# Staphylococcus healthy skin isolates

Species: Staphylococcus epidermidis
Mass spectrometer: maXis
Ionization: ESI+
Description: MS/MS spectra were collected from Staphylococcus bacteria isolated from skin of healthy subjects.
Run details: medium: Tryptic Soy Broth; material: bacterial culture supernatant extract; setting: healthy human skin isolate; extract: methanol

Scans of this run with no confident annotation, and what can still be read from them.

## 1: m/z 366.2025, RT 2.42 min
86.097 5 C5H12N+
120.066 5 C4H10NO3+
120.082 13 C8H10N+
121.088 4
148.061 7 C5H10NO4+
158.088 6
166.049 7 C8H8NO3+
166.084 57 C9H12NO2+
167.092 6 C6H15O5+
171.116 5 C13H15+
172.072 5 C6H10N3O3+
173.126 21
174.136 4
175.090 7
179.084 5 C14H11+
183.151 4
197.124 6
201.125 60
202.097 5 C11H12N3O+
202.126 7
203.087 5 C16H11+
203.115 5
207.113 8 C11H15N2O2+
208.120 4
217.099 4
219.111 5 C12H15N2O2+
226.118 4 C10H16N3O3+
229.162 6
244.126 7 C10H18N3O4+
244.170 7 C16H22NO+
253.119 77
254.128 8 C15H16N3O+
289.161 6
348.195 8 C18H26N3O4+ (loss of H2O)
364.190 5
366.199 100 C18H28N3O5+ (precursor)
Result: [M+H]+ of C18H27N3O5; a weak lead is Leu-Ser-Phe, CC(C)CC(N)C(=O)NC(CO)C(=O)NC(Cc1ccccc1)C(=O)O or something close to it. Class: Polypeptides. A better scan would help confirm this. Estimated probability 0.52.
Structure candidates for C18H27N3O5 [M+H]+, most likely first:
Leu-Ser-Phe, CC(C)CC(N)C(=O)NC(CO)C(=O)NC(Cc1ccccc1)C(=O)O (29%)
Ile-Ser-Phe, CCC(C)C(N)C(=O)NC(CO)C(=O)NC(Cc1ccccc1)C(=O)O (9%)
something else (62%)

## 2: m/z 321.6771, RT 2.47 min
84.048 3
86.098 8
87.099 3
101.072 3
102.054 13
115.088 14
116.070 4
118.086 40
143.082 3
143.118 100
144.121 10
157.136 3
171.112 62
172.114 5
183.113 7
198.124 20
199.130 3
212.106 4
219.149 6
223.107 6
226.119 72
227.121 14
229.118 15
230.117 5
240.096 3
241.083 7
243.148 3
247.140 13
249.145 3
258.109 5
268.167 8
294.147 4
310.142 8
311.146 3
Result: By mass alone: 118.086 C5H12NO2+, 115.088 C5H11N2O+, 102.054 C4H8NO2+, 86.098 C5H12N+.

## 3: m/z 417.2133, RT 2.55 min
104.051 6
116.050 3
116.073 16
118.090 3
120.081 15 C8H10N+
121.078 5
127.088 24 C6H11N2O+
155.081 52 C7H11N2O2+
156.086 8
172.115 14
175.100 6
187.104 4
189.122 7 C8H17N2O3+
199.180 5 C11H23N2O+
200.139 4 C9H18N3O2+
217.137 37
226.154 6 C11H20N3O2+
229.154 32 C11H21N2O3+
230.161 4
245.132 37 C19H17+
254.147 8 C12H20N3O3+
263.137 12
264.143 4
274.156 14
284.165 3
288.193 6
302.095 4
302.150 100 C16H20N3O3+
303.146 11
304.149 4
326.247 4
399.196 4
401.230 5
415.209 5
415.270 5
417.212 94
Result: Ion C21H29N4O5+, likely [M+H]+ of C21H28N4O5; structure open. Estimated probability 0.76.
Structure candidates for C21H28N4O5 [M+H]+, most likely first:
NCC(=O)N1CCCC1C(=O)NC(Cc1ccccc1)C(=O)N1CCCC1C(=O)O (in silico) (12%)
something else (88%)

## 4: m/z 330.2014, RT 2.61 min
86.095 2 C5H12N+
116.052 1
116.070 2
118.084 3
128.106 56 C7H14NO+
129.109 5
139.123 3 C8H15N2+
157.134 4 C8H17N2O+
167.116 4 C9H15N2O+
171.114 4 C8H15N2O2+
175.109 7 C7H15N2O3+
185.129 12 C9H17N2O2+
186.134 2
195.069 1
195.113 31 C10H15N2O2+
213.123 41 C10H17N2O3+
214.127 5
217.118 27 C9H17N2O4+
218.122 4
225.092 1
229.147 2
284.197 7 C14H26N3O3+ (loss of CH2O2)
312.192 7 C15H26N3O4+ (loss of H2O)
328.227 1
330.201 100 C15H28N3O5+ (precursor)
Result: Best ion formula, uncertain: C15H28N3O5+. Estimated probability 0.77.

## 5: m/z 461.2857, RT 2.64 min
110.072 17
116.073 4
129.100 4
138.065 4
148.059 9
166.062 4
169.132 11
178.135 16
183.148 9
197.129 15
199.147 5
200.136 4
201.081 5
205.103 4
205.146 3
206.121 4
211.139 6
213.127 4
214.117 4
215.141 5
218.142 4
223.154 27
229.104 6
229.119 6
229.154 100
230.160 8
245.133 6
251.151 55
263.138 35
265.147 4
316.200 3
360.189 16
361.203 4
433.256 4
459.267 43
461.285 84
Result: Candidate ion formulas, none certain: C22H41N2O8+, score 0.13.

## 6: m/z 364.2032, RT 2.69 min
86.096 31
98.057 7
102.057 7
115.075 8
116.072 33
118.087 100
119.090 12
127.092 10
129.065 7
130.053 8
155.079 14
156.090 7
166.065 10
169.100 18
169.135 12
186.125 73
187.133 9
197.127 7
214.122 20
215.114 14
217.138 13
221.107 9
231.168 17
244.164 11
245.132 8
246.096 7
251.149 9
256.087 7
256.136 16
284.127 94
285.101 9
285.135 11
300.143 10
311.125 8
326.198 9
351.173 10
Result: By mass alone: 118.087 C5H12NO2+, 116.072 C5H10NO2+, 86.096 C5H12N+. Possible markers: 86.096 (leucine or isoleucine immonium).

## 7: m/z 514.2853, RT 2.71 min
118.086 10 C5H12NO2+
129.100 4
130.050 4
147.042 4
159.074 4
171.113 8 C8H15N2O2+
174.096 4
183.160 4 C9H19N4+
187.108 18 C8H15N2O3+
197.131 4
213.121 5
215.134 11
217.129 5 C8H17N4O3+
223.161 4
229.112 8 C5H17N4O6+
229.156 100 C11H21N2O3+
230.121 7
230.158 17
231.107 5 C8H15N4O4+
235.125 5 C16H15N2+
244.128 9 C10H18N3O4+
245.133 9 C19H17+
253.134 8 C16H17N2O+
255.173 5 C18H23O+
285.097 4
286.137 8
286.171 6 C8H24N5O6+
309.153 4
328.202 4
339.212 4
342.203 9
363.174 4
430.219 4 C19H32N3O8+ (loss of C4H8N2)
472.280 4
512.315 6
514.288 28 C23H40N5O8+ (precursor)
Result: Ion C23H40N5O8+, likely [M+H]+ of C23H39N5O8; structure open. A better scan would help confirm this. Estimated probability 0.89.

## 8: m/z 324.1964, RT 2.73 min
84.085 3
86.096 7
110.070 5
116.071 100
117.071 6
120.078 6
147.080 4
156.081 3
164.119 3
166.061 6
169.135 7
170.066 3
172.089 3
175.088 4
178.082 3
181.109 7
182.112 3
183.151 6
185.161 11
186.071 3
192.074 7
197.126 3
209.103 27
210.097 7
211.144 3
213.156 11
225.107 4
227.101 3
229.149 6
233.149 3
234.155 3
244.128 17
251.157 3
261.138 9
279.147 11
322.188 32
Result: By mass alone: 169.135 C9H17N2O+, 116.071 C5H10NO2+, 86.096 C5H12N+.

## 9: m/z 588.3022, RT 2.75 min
116.069 8
120.082 7 C8H10N+
122.071 6 C6H8N3+
147.076 6 C5H11N2O3+
169.131 19
181.099 8 C9H13N2O2+
183.149 46 C10H19N2O+
197.129 21 C10H17N2O2+
209.092 6 C10H13N2O3+
211.144 42 C11H19N2O2+
212.108 5 C14H14NO+
212.150 7
217.121 6 C14H17O2+
221.092 5 C11H13N2O3+
227.106 7 C15H15O2+
229.156 13
230.115 27
235.154 29
243.135 6
244.130 39 C10H18N3O4+
245.124 9 C9H17N4O4+
261.160 6 C15H21N2O2+
263.147 71 C12H23O6+
264.146 8
266.149 6 C13H20N3O3+
284.124 5 C12H18N3O5+
326.173 19
326.205 26
360.198 9
374.170 7
445.290 7
473.289 25
585.326 8
585.366 5
586.273 8
588.309 100 C29H42N5O8+ (precursor)
Result: Ion C29H42N5O8+, likely [M+H]+ of C29H41N5O8; structure open. A better scan would help confirm this. Estimated probability 0.72.

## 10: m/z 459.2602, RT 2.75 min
104.053 5 C4H10NS+
116.072 5 C5H10NO2+
169.133 8 C9H17N2O+
181.097 4 C9H13N2O2+
183.150 16 C10H19N2O+
197.128 14 C10H17N2O2+
200.139 3 C9H18N3O2+
201.108 6
207.113 3 C11H15N2O2+
211.143 10 C11H19N2O2+
213.158 3 C11H21N2O2+
215.138 9 C10H19N2O3+
225.119 3
229.106 5
229.154 26 C11H21N2O3+
230.116 2 C14H16NO2+
230.158 3
231.169 6 C11H23N2O3+
244.132 5
247.128 4
251.139 3
263.141 15
264.140 3
294.175 3 C13H28NO4S+
322.166 2
326.161 2
328.194 3
328.229 9 C18H34NO2S+
329.223 2
342.184 13 C16H28N3O3S+
360.191 21 C16H30N3O4S+ (loss of C5H9NO)
361.191 3
421.246 4 C18H37N4O5S+ (loss of C3H2)
439.248 4
457.264 6
459.261 100 C21H39N4O5S+ (precursor)
Result: Best ion formula, uncertain: C21H39N4O5S+. Estimated probability 0.56.

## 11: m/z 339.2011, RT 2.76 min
86.095 8 C5H12N+
110.066 6
116.070 100 C5H10NO2+
117.071 10
118.087 5 C5H12NO2+
120.079 11 C8H10N+
158.121 4
166.089 4
167.080 4
171.114 4
179.117 4
183.140 7 C11H19O2+
191.057 4
193.109 8 C9H13N4O+
195.083 9
196.086 4
197.138 4 C9H17N4O+
199.069 4 C8H11N2O4+
205.116 7 C8H17N2O4+
217.129 5 C8H17N4O3+
222.086 7 C10H12N3O3+
223.120 4
229.161 7
233.099 4
233.119 4
233.145 4
239.114 64 C10H15N4O3+
240.122 10 C12H18NO4+ (loss of C4H9N3)
244.129 6 C10H18N3O4+ (loss of C6H9N)
251.146 7
261.129 17
279.142 11 C13H19N4O3+ (loss of C3H8O)
290.167 4
324.226 4
334.188 9
337.218 4
Result: Best ion formula, uncertain: C16H27N4O4+. Estimated probability 0.77.

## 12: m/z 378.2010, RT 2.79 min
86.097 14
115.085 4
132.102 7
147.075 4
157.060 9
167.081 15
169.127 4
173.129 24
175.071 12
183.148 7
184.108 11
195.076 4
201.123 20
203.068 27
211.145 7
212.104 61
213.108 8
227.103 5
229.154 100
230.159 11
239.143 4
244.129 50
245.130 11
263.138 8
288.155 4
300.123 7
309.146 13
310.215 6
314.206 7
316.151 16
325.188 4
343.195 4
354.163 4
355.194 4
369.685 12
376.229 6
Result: By mass alone: 86.097 C5H12N+. Candidate ion formulas, none certain: C19H28N3O5+, score 0.14.

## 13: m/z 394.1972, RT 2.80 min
86.094 7 C5H12N+
102.057 9
104.026 6
106.048 12 C3H8NO3+
116.070 36 C5H10NO2+
117.077 7
120.083 18
130.064 6 C9H8N+
141.104 12
156.076 9 C6H10N3O2+
166.089 36
167.083 7 C13H11+
183.151 15 C10H19N2O+
186.078 7
186.126 7 C13H16N+
201.123 100 C9H17N2O3+
202.129 12
205.162 6
207.117 7 C16H15+
215.139 10 C10H19N2O3+
227.117 6 C14H15N2O+
229.119 82
230.112 8 C9H16N3O4+
235.112 11 C17H15O+
243.133 8 C11H19N2O4+
244.103 6
245.126 7 C14H17N2O2+
262.123 7 C18H16NO+
263.105 20
279.171 10 C15H23N2O3+
304.122 6
313.161 6 C16H25O6+ (loss of C3H3N3)
322.164 11 C17H24NO5+ (loss of C2H4N2O)
331.137 6
342.195 8
356.210 10
Result: [M+H]+ of C19H27N3O6; a weak lead is Glu-Val-Phe, CC(C)C(NC(=O)C(N)CCC(=O)O)C(=O)NC(Cc1ccccc1)C(=O)O or something close to it. Estimated probability 0.58.
Structure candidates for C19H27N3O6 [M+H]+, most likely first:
Asp-Leu-Phe, CC(C)CC(NC(=O)C(N)CC(=O)O)C(=O)NC(Cc1ccccc1)C(=O)O (14%)
Glu-Val-Phe, CC(C)C(NC(=O)C(N)CCC(=O)O)C(=O)NC(Cc1ccccc1)C(=O)O (10%)
Asp-Ile-Phe, CCC(C)C(NC(=O)C(N)CC(=O)O)C(=O)NC(Cc1ccccc1)C(=O)O (5%)
something else (71%)

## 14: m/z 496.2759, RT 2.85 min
106.049 3
116.069 5
143.117 5 C7H15N2O+
155.083 2
169.064 3
169.129 2
171.111 10
183.076 7 C8H11N2O3+
183.148 26
184.151 3
185.166 3
197.131 3
211.141 2
215.138 100 C10H19N2O3+
216.141 5
229.153 4 C11H21N2O3+
230.149 2
231.173 3
244.128 4
266.112 27
267.113 7
284.196 5 C14H26N3O3+
328.226 11
329.230 3
351.203 57
352.206 9
379.198 36 C18H27N4O5+
380.199 10
381.195 4 C21H25N4O3+
381.255 2
450.275 4
478.266 11 C23H36N5O6+ (loss of H2O)
479.264 5
494.288 2
496.277 43 C23H38N5O7+ (precursor)
Result: Best ion formula, uncertain: C23H38N5O7+. Estimated probability 0.68.

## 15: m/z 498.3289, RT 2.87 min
116.071 2
171.113 9 C8H15N2O2+
183.150 5 C10H19N2O+
211.149 5 C16H19+
213.163 2
215.140 100 C10H19N2O3+
216.141 10
229.151 4
244.127 4
284.199 4 C14H26N3O3+
328.224 11
329.226 5
351.197 2
379.192 3
496.276 4
498.330 30 C24H44N5O6+ (precursor)
Result: Ion C24H44N5O6+, likely [M+H]+ of C24H43N5O6; structure open. Estimated probability 0.84.

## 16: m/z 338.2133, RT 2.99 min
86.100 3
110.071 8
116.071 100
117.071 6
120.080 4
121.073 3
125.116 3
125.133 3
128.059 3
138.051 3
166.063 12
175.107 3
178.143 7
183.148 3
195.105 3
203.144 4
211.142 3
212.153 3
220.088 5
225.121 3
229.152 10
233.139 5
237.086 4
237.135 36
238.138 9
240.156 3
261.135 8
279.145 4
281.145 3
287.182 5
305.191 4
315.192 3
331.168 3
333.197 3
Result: By mass alone: 116.071 C5H10NO2+. Candidate ion formulas, none certain: C15H32NO7+, score 0.09.
